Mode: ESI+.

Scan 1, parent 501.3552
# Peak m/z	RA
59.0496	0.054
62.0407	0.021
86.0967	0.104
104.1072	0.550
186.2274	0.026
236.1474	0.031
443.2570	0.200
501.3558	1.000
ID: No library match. No confident formula. By mass alone: 104.1072 C5H14NO+, 86.0967 C5H12N+, 59.0496 C3H7O+. Retention 398 s.

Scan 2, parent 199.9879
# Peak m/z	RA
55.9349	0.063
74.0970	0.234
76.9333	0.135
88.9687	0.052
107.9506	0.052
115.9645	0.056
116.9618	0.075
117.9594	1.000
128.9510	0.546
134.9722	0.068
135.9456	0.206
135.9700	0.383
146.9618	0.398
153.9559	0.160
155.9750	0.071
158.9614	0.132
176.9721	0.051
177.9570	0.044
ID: Likely inorganic or metal-containing ion. Retention 399 s.

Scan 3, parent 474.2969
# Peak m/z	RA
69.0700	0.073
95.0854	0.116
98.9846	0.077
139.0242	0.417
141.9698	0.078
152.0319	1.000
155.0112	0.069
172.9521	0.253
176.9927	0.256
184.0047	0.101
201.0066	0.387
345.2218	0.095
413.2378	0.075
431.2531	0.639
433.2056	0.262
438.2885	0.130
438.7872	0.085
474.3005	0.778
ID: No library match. No confident formula. By mass alone: 95.0854 C7H11+, 69.0700 C5H9+. Retention 399 s.

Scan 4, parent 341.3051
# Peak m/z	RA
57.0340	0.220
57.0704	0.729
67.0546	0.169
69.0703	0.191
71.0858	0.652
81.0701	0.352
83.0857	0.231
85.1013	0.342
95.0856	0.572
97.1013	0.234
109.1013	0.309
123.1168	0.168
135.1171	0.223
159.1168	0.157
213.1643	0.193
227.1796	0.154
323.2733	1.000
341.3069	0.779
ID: Ion formula C21H41O3+; adduct and structure open. Class: Glycerolipids. Retention 400 s.
Annotated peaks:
- m/z 341.3069 precursor
- m/z 159.1168 C12H15+
- m/z 135.1171 C10H15+
- m/z 123.1168 C9H15+
- m/z 109.1013 C8H13+
- m/z 97.1013 C7H13+
- m/z 95.0856 C7H11+
- m/z 85.1013 C6H13+
- m/z 83.0857 C6H11+
- m/z 81.0701 C6H9+
- m/z 71.0858 C5H11+
- m/z 69.0703 C5H9+
- m/z 67.0546 C5H7+
- m/z 57.0704 C4H9+
- m/z 57.0340 C3H5O+

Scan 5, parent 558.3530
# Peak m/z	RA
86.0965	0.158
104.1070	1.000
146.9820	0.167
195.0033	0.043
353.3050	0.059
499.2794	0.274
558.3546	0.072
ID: A weak lead: LPC 19:1, C27H54NO7P, [M+Na]+. Retention 401 s.
Annotated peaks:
- m/z 558.3546 precursor
- m/z 499.2794 C24H45NaO7P+ loss of C3H9N
- m/z 353.3050 C22H41O3+
- m/z 195.0033 C3H9NaO6P+
- m/z 146.9820 C2H5NaO4P+
- m/z 104.1070 C5H14NO+
- m/z 86.0965 C5H12N+

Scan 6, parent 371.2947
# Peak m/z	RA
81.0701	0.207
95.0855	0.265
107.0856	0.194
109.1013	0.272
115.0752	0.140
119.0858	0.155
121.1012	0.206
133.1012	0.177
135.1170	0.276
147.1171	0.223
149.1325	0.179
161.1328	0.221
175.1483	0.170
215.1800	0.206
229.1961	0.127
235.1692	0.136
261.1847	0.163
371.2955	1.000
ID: [M+H-2H2O]+ of C25H42O4; probably Methyl Deoxycholate, COC(=O)CCC(C)C1CCC2C3CCC4CC(O)CCC4(C)C3CC(O)C12C or a near isomer. Class: Steroids and steroid derivatives. Retention 401 s.
Chance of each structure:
- Methyl Deoxycholate, COC(=O)CCC(C)C1CCC2C3CCC4CC(O)CCC4(C)C3CC(O)C12C as [M+H-2H2O]+ (0.48)
- COC(=O)CCC(C)C1CCC2C3C(O)CC4CC(O)CCC4(C)C3CCC12C as [M+H-2H2O]+ (0.06)
- COC(=O)CCC(C)C1CCC2C3CCC4C=CCCC4(C)C3CC(O)C12C as [M+H-H2O]+ (0.05)
- COC(=O)CCC(C)C1CCC2C3CCC4CC(O)CCC4(C)C3C(O)CC12C as [M+H-2H2O]+ (0.05)
- CC(CCC(=O)O)C1(C)CCC2C3C(O)CC4CC(O)CCC4(C)C3CCC21C as [M+H-2H2O]+ (0.03)
- other (0.33)
Annotated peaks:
- m/z 371.2955 precursor
- m/z 261.1847 C17H25O2+
- m/z 235.1692 C15H23O2+
- m/z 229.1961 C17H25+
- m/z 215.1800 C16H23+
- m/z 175.1483 C13H19+
- m/z 161.1328 C12H17+
- m/z 149.1325 C11H17+
- m/z 147.1171 C11H15+
- m/z 135.1170 C10H15+
- m/z 133.1012 C10H13+
- m/z 121.1012 C9H13+
- m/z 119.0858 C9H11+
- m/z 115.0752 C6H11O2+
- m/z 109.1013 C8H13+
- m/z 107.0856 C8H11+
- m/z 95.0855 C7H11+
- m/z 81.0701 C6H9+

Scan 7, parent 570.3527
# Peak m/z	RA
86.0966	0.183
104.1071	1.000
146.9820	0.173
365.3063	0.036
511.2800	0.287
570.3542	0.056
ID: A weak lead: LPC 20:2, C28H54NO7P, [M+Na]+. Retention 402 s.
Annotated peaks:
- m/z 570.3542 precursor
- m/z 511.2800 C25H45NaO7P+ loss of C3H9N
- m/z 146.9820 C2H5NaO4P+
- m/z 104.1071 C5H14NO+
- m/z 86.0966 C5H12N+

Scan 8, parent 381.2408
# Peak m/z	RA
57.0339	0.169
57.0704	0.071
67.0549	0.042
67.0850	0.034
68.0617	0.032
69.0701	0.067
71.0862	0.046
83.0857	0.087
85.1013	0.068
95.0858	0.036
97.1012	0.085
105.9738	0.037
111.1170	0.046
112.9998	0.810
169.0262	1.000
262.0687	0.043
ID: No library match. Ranked ion formulas (unconfirmed): C18H38O6P+ (89% of fragment height). By mass alone: 97.1012 C7H13+, 85.1013 C6H13+, 83.0857 C6H11+, 69.0701 C5H9+, 57.0704 C4H9+, 57.0339 C3H5O+. Retention 402 s.

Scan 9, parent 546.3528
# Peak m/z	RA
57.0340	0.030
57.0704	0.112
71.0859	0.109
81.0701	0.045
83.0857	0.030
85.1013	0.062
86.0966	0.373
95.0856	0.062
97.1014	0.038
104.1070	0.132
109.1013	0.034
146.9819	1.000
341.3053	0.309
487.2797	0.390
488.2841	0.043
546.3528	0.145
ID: C26H54NNaO7P+; most likely C26H54NO7P as [M+Na]+. No structure assigned. Class: Glycerophospholipids. Retention 403 s.
Annotated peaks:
- m/z 546.3528 precursor
- m/z 487.2797 C23H45NaO7P+ loss of C3H9N
- m/z 341.3053 C21H41O3+
- m/z 146.9819 C2H5NaO4P+
- m/z 104.1070 C5H14NO+
- m/z 95.0856 C7H11+
- m/z 86.0966 C5H12N+
- m/z 85.1013 C6H13+
- m/z 81.0701 C6H9+
- m/z 71.0859 C5H11+
- m/z 57.0704 C4H9+

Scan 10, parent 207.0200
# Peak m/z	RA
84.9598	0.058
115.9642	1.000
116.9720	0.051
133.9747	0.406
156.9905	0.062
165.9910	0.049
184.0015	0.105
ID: Likely inorganic or metal-containing ion. A better scan would help confirm this. Retention 404 s.

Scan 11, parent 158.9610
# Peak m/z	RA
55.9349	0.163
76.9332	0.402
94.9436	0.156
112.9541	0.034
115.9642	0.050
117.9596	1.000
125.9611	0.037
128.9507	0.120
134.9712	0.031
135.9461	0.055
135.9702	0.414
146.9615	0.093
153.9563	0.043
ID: Likely inorganic or metal-containing ion. Retention 404 s.

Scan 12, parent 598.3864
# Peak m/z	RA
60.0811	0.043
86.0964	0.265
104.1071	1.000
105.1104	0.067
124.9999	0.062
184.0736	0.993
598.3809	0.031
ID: Probably LPC 24:5, C32H56NO7P, as [M+H]+. Retention 405 s.
Annotated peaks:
- m/z 598.3809 precursor
- m/z 184.0736 C5H15NO4P+
- m/z 124.9999 C2H6O4P+
- m/z 104.1071 C5H14NO+
- m/z 86.0964 C5H12N+
- m/z 60.0811 C3H10N+

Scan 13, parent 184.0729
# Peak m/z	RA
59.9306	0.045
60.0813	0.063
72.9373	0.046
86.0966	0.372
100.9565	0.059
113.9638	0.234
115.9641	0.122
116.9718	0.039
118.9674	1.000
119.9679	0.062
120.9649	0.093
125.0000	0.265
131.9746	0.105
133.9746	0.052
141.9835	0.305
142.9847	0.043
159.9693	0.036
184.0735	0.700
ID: Ion formula C5H15NO4P+; adduct and structure open. Some main peaks are unassigned, so the spectrum may be mixed. Retention 405 s.

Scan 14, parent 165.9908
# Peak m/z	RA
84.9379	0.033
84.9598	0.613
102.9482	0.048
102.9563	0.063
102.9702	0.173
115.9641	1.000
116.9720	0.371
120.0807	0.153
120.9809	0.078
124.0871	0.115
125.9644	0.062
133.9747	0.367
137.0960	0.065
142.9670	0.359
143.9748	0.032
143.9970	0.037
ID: Likely inorganic or metal-containing ion. Retention 406 s.

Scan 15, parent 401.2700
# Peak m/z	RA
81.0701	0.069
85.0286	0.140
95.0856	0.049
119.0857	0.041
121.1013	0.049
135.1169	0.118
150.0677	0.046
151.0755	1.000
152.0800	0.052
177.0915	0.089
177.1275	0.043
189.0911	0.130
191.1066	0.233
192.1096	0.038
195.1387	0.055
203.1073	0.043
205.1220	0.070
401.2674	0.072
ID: [M+H]+ of C25H36O4; a weak lead is 11'-carboxy-gamma-tocotrienol, CC(=CCCC1(C)CCc2cc(O)c(C)c(C)c2O1)CCC=C(C)CCC(=O)O or something close to it. Class: Prenol lipids. Retention 408 s.
Chance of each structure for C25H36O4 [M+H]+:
- 11'-carboxy-gamma-tocotrienol, CC(=CCCC1(C)CCc2cc(O)c(C)c(C)c2O1)CCC=C(C)CCC(=O)O (0.48)
- other (0.52)
Annotated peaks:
- m/z 401.2674 precursor
- m/z 205.1220 C13H17O2+
- m/z 203.1073 C13H15O2+
- m/z 195.1387 C12H19O2+
- m/z 191.1066 C12H15O2+
- m/z 189.0911 C12H13O2+
- m/z 177.1275 C12H17O+
- m/z 177.0915 C11H13O2+
- m/z 151.0755 C9H11O2+
- m/z 135.1169 C10H15+
- m/z 121.1013 C9H13+
- m/z 119.0857 C9H11+
- m/z 95.0856 C7H11+
- m/z 85.0286 C4H5O2+
- m/z 81.0701 C6H9+

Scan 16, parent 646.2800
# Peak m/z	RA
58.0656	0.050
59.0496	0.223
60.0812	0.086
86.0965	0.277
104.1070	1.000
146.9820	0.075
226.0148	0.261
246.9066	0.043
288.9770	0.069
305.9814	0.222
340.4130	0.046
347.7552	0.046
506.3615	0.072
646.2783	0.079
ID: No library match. No confident formula. By mass alone: 104.1070 C5H14NO+, 86.0965 C5H12N+, 60.0812 C3H10N+, 59.0496 C3H7O+, 58.0656 C3H8N+. Retention 410 s.

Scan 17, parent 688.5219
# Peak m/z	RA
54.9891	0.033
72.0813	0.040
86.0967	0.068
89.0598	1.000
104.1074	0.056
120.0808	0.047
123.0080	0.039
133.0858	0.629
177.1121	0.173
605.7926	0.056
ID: [M+NH4]+ of C34H70O12; a weak lead is CCCCCCCCCCCCOCCOCCOCCOCCOCCOCCOCCOCCOCCOCCOCCO or something close to it. Class: Organooxygen compounds. Retention 413 s.
Chance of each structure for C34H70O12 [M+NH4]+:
- CCCCCCCCCCCCOCCOCCOCCOCCOCCOCCOCCOCCOCCOCCOCCO (0.68)
- other (0.32)
Annotated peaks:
- m/z 177.1121 C8H17O4+
- m/z 133.0858 C6H13O3+
- m/z 89.0598 C4H9O2+

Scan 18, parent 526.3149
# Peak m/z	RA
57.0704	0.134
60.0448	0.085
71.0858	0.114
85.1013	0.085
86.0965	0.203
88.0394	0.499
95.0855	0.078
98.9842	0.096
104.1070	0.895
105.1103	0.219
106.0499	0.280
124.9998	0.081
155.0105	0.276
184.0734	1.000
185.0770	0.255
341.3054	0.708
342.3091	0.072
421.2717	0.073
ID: A weak lead: LPS 18:0, C24H48NO9P, [M+H]+. Retention 414 s.
Annotated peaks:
- m/z 421.2717 C21H42O6P+
- m/z 341.3054 C21H41O3+
- m/z 184.0734 C5H15NO4P+
- m/z 155.0105 C3H8O5P+
- m/z 124.9998 C2H6O4P+
- m/z 106.0499 C3H8NO3+
- m/z 104.1070 C5H14NO+
- m/z 98.9842 H4O4P+
- m/z 95.0855 C7H11+
- m/z 88.0394 C3H6NO2+
- m/z 86.0965 C5H12N+
- m/z 85.1013 C6H13+
- m/z 71.0858 C5H11+
- m/z 60.0448 C2H6NO+
- m/z 57.0704 C4H9+

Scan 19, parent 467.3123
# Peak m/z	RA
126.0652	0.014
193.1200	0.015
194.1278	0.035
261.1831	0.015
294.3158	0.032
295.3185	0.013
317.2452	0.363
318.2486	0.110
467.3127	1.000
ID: Ion formula probably C28H44NaO4+. A better scan would help confirm this. Retention 414 s.
Annotated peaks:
- m/z 467.3127 precursor
- m/z 317.2452 C19H34NaO2+
- m/z 261.1831 C15H26NaO2+
- m/z 193.1200 C10H18NaO2+

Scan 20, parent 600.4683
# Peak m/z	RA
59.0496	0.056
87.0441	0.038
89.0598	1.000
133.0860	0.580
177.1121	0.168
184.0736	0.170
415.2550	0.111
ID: [M+NH4]+ of C30H62O10; probably Polidocanol, CCCCCCCCCCCCOCCOCCOCCOCCOCCOCCOCCOCCOCCO or a near isomer. Class: Organooxygen compounds. Retention 415 s.
Chance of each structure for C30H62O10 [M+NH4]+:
- Polidocanol, CCCCCCCCCCCCOCCOCCOCCOCCOCCOCCOCCOCCOCCO (0.85)
- other (0.15)
Annotated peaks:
- m/z 415.2550 C18H39O10+
- m/z 184.0736 C9H12O4+•
- m/z 177.1121 C8H17O4+
- m/z 133.0860 C6H13O3+
- m/z 89.0598 C4H9O2+
- m/z 59.0496 C3H7O+

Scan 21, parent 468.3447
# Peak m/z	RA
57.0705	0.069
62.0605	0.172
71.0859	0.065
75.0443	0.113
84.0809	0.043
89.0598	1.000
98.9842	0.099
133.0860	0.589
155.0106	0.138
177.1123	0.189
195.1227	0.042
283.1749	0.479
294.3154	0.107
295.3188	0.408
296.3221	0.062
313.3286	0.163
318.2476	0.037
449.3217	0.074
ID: A weak lead: LPE O-18:0, C23H50NO6P, [M+H]+. Retention 417 s.
Annotated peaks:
- m/z 294.3154 C20H40N+
- m/z 155.0106 C3H8O5P+
- m/z 98.9842 H4O4P+
- m/z 84.0809 C5H10N+
- m/z 75.0443 C3H7O2+
- m/z 71.0859 C5H11+
- m/z 62.0605 C2H8NO+
- m/z 57.0705 C4H9+

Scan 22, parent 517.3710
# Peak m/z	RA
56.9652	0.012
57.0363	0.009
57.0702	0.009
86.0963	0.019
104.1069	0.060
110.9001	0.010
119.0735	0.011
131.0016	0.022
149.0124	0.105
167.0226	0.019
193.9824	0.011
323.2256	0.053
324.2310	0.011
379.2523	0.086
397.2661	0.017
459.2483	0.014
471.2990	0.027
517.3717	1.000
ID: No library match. No confident formula. By mass alone: 104.1069 C5H14NO+, 86.0963 C5H12N+, 57.0702 C4H9+. Retention 417 s.

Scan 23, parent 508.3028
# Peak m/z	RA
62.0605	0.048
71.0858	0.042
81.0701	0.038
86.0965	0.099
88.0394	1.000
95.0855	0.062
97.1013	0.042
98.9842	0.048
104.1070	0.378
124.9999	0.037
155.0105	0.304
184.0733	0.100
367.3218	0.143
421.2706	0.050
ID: Ion formula probably C24H47NO8P+. Class: Glycerophospholipids. Retention 418 s.
Annotated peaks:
- m/z 421.2706 C21H42O6P+ loss of C3H5NO2
- m/z 367.3218 C23H43O3+
- m/z 184.0733 C5H15NO4P+
- m/z 155.0105 C3H8O5P+
- m/z 104.1070 C5H14NO+
- m/z 98.9842 H4O4P+
- m/z 97.1013 C7H13+
- m/z 95.0855 C7H11+
- m/z 88.0394 C3H6NO2+
- m/z 86.0965 C5H12N+
- m/z 71.0858 C5H11+
- m/z 62.0605 C2H8NO+

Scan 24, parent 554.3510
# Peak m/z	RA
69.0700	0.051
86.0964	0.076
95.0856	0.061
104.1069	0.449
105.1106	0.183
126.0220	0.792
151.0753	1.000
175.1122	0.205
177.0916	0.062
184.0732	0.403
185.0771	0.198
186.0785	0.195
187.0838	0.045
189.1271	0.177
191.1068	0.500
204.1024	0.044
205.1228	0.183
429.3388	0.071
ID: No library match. No confident formula. By mass alone: 104.1069 C5H14NO+, 95.0856 C7H11+, 86.0964 C5H12N+, 69.0700 C5H9+. Retention 418 s.

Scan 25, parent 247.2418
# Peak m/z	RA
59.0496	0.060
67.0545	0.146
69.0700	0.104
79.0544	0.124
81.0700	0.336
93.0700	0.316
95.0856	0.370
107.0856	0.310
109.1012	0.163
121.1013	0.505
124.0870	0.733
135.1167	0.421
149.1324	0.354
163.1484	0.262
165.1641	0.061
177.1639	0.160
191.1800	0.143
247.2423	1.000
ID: Ion formula C18H31+; adduct and structure open. Retention 418 s.
Annotated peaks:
- m/z 247.2423 precursor
- m/z 191.1800 C14H23+ loss of C4H8
- m/z 177.1639 C13H21+ loss of C5H10
- m/z 165.1641 C12H21+ loss of C6H10
- m/z 163.1484 C12H19+ loss of C6H12
- m/z 149.1324 C11H17+ loss of C7H14
- m/z 135.1167 C10H15+
- m/z 121.1013 C9H13+
- m/z 109.1012 C8H13+
- m/z 107.0856 C8H11+
- m/z 95.0856 C7H11+
- m/z 93.0700 C7H9+
- m/z 81.0700 C6H9+
- m/z 79.0544 C6H7+
- m/z 69.0700 C5H9+
- m/z 67.0545 C5H7+

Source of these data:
Sample origin: Mus musculus
Acquired on: Q Exactive
Study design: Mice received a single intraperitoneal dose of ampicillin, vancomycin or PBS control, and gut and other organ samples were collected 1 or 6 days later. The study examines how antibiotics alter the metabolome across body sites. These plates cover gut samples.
Method: reverse phase C18, positive ESI, Q Exactive
Extract: methanol-water (1:1)
Material: colon
Study: ABX 3D Mouse Plates 1-16
